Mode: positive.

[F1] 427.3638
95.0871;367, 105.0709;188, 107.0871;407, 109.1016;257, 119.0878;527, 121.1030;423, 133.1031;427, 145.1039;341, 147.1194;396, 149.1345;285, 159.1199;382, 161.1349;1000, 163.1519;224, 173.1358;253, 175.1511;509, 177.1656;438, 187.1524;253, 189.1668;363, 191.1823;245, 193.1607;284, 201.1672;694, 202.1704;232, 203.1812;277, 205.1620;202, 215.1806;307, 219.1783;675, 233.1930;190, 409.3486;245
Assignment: By mass alone: 109.1016 C8H13+, 105.0709 C8H9+. RT = 369 s

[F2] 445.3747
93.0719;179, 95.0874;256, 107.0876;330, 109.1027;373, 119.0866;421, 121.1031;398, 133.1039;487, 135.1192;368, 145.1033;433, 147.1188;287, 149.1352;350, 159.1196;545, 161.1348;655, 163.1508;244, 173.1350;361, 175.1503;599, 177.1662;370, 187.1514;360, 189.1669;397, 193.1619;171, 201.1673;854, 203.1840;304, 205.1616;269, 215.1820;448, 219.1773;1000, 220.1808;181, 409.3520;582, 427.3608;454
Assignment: Precursor loses 2 H2O to 409.3520. By mass alone: 119.0866 C9H11+. RT = 370 s

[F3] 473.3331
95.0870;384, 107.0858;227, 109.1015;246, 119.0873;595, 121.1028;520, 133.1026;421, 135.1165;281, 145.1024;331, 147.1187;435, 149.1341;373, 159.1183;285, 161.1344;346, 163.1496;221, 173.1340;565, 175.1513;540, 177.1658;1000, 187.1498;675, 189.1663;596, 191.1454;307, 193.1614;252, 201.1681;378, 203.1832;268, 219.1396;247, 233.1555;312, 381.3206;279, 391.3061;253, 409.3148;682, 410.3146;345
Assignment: By mass alone: 145.1024 C11H13+, 135.1165 C10H15+, 109.1015 C8H13+, 107.0858 C8H11+. RT = 371 s

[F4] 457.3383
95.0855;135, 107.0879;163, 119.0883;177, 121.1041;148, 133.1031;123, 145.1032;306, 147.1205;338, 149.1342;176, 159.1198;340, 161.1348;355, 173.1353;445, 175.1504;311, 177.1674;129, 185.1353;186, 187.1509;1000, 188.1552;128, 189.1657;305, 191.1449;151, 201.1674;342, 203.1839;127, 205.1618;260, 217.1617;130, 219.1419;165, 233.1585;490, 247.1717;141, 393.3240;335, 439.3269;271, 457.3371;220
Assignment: Precursor loses H2O to 439.3269, CH2O2 + H2O to 393.3240. Best ion formula, uncertain: C23H45N4O5+. The call may need more than this one scan. Much of the strong signal is not assigned to this ion. RT = 385 s

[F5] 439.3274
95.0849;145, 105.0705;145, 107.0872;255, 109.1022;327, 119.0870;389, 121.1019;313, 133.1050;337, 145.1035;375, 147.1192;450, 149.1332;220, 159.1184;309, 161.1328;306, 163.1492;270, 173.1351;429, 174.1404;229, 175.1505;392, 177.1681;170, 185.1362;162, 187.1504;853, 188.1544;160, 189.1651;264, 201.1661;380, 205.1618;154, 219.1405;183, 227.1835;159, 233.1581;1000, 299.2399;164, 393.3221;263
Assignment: Precursor loses CH2O2 to 393.3221. By mass alone: 163.1492 C12H19+, 161.1328 C12H17+, 149.1332 C11H17+, 121.1019 C9H13+, 109.1022 C8H13+, 105.0705 C8H9+. RT = 387 s

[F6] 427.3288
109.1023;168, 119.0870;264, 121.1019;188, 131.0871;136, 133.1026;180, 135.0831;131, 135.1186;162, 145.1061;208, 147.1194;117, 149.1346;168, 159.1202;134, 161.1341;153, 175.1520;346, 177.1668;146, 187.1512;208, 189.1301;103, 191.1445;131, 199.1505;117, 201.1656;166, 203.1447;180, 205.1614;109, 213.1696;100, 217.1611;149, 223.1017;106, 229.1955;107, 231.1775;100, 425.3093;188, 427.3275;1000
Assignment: By mass alone: 121.1019 C9H13+, 109.1023 C8H13+. RT = 390 s

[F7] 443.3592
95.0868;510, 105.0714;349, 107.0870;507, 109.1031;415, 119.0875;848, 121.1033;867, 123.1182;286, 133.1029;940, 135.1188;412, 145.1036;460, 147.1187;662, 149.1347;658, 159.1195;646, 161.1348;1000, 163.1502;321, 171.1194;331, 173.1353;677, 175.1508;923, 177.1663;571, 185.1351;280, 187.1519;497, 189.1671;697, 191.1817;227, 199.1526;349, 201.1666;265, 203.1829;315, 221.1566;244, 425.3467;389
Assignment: By mass alone: 95.0868 C7H11+. RT = 395 s

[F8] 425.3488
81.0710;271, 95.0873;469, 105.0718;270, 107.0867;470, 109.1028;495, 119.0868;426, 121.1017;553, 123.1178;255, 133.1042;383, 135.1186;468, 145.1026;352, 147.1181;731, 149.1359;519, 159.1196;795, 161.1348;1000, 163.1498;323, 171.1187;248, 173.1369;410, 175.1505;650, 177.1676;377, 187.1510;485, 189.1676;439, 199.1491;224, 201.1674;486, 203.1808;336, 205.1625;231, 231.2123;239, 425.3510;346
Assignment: By mass alone: 147.1181 C11H15+, 145.1026 C11H13+, 123.1178 C9H15+, 121.1017 C9H13+, 119.0868 C9H11+, 107.0867 C8H11+, 81.0710 C6H9+. RT = 395 s

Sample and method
Source: Ceratotherium simum simum
Acquired on: maXis
Preparation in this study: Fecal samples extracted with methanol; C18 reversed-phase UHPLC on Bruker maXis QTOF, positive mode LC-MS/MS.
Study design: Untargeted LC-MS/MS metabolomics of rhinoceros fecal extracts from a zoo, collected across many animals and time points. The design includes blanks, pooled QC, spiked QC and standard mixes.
Material: feces
Method: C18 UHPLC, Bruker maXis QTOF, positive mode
Extract: methanol
Dataset: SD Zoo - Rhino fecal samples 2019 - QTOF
Tags: rhino, transition, fecal metabolome
